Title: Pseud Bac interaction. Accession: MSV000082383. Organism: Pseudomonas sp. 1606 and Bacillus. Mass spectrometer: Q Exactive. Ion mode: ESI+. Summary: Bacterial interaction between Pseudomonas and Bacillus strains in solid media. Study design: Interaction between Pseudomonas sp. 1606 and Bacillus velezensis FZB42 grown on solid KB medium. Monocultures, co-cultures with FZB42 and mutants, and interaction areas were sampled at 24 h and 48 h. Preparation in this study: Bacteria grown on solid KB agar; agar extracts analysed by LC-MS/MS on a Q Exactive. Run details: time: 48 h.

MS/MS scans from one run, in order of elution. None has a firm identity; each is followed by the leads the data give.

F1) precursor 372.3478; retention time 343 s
Major (> 30 %): 88.0758 [C4H10NO+] / 106.0864 [C4H12NO2+]
Moderate (5–30 %): 311.2942 [C20H39O2+ (C2H7NO lost)] / 372.3470 [C22H46NO3+ (precursor)]
Minor (≤ 5 %): 283.2636 [C18H35O2+ (C4H11NO lost)] / 354.3369
Interpretation: Likely N,N-bis(2-hydroxyethyl)octadecanamide, CCCCCCCCCCCCCCCCCC(=O)N(CCO)CCO or a close isomer (C22H45NO3, [M+H]+). Likely class: Fatty Acyls.
Possible structures for C22H45NO3 [M+H]+ (probability): N,N-bis(2-hydroxyethyl)octadecanamide, CCCCCCCCCCCCCCCCCC(=O)N(CCO)CCO, p=0.77 | none of these, p=0.23

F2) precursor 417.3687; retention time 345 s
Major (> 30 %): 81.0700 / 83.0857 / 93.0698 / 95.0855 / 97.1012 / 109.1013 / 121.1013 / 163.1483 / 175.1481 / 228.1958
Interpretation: Formula candidates: C23H49N2O4+, score 0.70. Assuming C23H49N2O4+: main product ions: 228.1958 C13H26NO2+, 175.1481 C13H19+, 163.1483 C12H19+, 121.1013 C9H13+, 109.1013 C8H13+, 97.1012 C7H13+, 95.0855 C7H11+, 93.0698 C7H9+, 83.0857 C6H11+, 81.0700 C6H9+. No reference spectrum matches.

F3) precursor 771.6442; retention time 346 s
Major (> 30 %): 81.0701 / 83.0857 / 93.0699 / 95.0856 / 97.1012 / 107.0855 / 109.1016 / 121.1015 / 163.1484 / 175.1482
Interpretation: Small ions: 163.1484 C12H19+, 121.1015 C9H13+, 109.1016 C8H13+, 107.0855 C8H11+, 97.1012 C7H13+, 95.0856 C7H11+, 93.0699 C7H9+, 83.0857 C6H11+, 81.0701 C6H9+. Formula: undetermined. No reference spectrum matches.

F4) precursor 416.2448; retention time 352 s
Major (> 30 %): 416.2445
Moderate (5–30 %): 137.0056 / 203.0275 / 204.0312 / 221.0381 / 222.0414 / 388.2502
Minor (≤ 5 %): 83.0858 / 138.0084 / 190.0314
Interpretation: Precursor loses CO to 388.2502. Small ions: 83.0858 C6H11+. Formula: undetermined. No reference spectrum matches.
